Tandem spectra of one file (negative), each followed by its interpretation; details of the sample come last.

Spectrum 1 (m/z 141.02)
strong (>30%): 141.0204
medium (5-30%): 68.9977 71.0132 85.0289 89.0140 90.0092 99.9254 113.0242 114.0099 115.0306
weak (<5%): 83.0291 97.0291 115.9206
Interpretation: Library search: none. Formula: undetermined. By mass alone: 113.0242 C5H5O3-, 97.0291 C5H5O2-, 85.0289 C4H5O2-, 71.0132 C3H3O2-. Eluted at 17.2 min. Collision energy 30.

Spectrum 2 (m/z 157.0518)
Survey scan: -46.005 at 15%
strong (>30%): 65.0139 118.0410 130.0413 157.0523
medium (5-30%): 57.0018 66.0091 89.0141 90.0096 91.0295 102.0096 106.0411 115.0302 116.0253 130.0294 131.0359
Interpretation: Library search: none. Formula: undetermined. By mass alone: 130.0413 C7H4N3-. Eluted at 17.2 min. Collision energy 30.

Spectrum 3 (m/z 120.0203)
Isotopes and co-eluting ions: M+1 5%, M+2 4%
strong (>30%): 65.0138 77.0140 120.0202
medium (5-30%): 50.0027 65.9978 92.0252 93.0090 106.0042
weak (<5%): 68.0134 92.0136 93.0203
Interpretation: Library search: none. Formula: undetermined. By mass alone: 92.0252 C4H2N3-. Eluted at 17.2 min. Collision energy 30.

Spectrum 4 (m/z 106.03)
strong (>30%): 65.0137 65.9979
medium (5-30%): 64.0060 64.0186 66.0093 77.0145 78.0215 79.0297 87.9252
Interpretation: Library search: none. Formula: undetermined. The spectrum may be mixed. Eluted at 17.3 min. Collision energy 30.

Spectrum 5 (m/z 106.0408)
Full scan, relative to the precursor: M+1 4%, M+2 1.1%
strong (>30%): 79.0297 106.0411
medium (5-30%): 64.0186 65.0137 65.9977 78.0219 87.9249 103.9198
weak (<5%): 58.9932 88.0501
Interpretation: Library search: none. Formula: undetermined. By mass alone: 79.0297 C4H3N2-. Eluted at 17.4 min. Collision energy 30.

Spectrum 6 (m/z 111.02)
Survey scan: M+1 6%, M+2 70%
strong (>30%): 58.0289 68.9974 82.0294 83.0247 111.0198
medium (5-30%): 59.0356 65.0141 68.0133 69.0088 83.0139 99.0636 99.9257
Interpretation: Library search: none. Formula: undetermined. By mass alone: 83.0247 C3H3N2O-, 83.0139 C4H3O2-. Eluted at 17.2 min. Collision energy 30.

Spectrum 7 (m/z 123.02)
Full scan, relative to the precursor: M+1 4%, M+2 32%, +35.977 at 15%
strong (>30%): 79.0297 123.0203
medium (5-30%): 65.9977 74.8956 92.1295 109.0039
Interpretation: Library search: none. Formula: undetermined. By mass alone: 79.0297 C4H3N2-. Eluted at 17.3 min. Collision energy 30.

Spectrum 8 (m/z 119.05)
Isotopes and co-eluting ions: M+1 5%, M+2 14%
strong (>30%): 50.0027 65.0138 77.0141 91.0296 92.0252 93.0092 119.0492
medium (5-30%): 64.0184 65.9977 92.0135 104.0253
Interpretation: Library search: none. Formula: undetermined. By mass alone: 92.0252 C4H2N3-, 91.0296 C5H3N2-. Eluted at 17.3 min. Collision energy 30.

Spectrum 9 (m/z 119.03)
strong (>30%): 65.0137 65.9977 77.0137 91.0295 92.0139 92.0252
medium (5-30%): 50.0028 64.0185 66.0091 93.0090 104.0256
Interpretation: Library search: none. Formula: undetermined. Eluted at 17.3 min. Collision energy 30.

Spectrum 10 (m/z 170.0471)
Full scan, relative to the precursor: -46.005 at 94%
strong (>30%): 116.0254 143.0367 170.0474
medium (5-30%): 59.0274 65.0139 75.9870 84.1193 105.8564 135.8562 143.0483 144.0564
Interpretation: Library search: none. Formula: undetermined. Eluted at 17.2 min. Collision energy 30.

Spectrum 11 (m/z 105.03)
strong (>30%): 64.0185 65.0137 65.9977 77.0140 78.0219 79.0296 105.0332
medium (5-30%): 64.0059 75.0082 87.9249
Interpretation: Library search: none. Formula: undetermined. By mass alone: 75.0082 C2H3O3-. Eluted at 17.3 min. Collision energy 30.

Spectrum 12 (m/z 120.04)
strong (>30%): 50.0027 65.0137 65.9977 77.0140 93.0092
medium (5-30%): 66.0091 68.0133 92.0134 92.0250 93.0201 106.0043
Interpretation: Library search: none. Formula: undetermined. Eluted at 17.3 min. Collision energy 30.

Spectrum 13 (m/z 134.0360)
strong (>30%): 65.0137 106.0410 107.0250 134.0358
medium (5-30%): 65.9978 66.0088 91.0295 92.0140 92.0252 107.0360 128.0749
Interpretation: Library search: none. Formula: undetermined. By mass alone: 106.0410 C5H4N3-, 92.0252 C4H2N3-, 91.0295 C5H3N2-. The spectrum may be mixed. Eluted at 17.2 min. Collision energy 30.

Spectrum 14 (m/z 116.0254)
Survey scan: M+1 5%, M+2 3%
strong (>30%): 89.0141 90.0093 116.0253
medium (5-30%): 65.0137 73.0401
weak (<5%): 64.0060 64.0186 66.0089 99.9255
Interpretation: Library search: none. Formula: undetermined. Eluted at 17.2 min. Collision energy 30.

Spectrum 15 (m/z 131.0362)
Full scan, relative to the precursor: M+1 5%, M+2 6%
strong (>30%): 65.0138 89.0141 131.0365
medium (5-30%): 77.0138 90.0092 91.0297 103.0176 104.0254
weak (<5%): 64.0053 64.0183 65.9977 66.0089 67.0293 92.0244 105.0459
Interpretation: The ion at 65.0138 would be the monomer if this is a proton-bound dimer. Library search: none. Formula: undetermined. Eluted at 17.2 min. Collision energy 30.

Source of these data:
Source: Zea mays
Instrument: Thermo Q Exactive Orbitrap
Study design: Maize plants were grown under different temperature regimes (normal, hot day, hot day and hot night). Developing kernels were sampled at several days after pollination.
Preparation in this study: Reversed phase LC on ACE Excel 2 C18-PFP column (100 x 2.1 mm, 2 um), Thermo Q Exactive Orbitrap, positive and negative mode.
Time: 16 days after pollination
Method: negative mode
Material: Maize kernel
Treatment: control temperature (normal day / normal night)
Data set: 2014 Biotron Experiment Metabolites
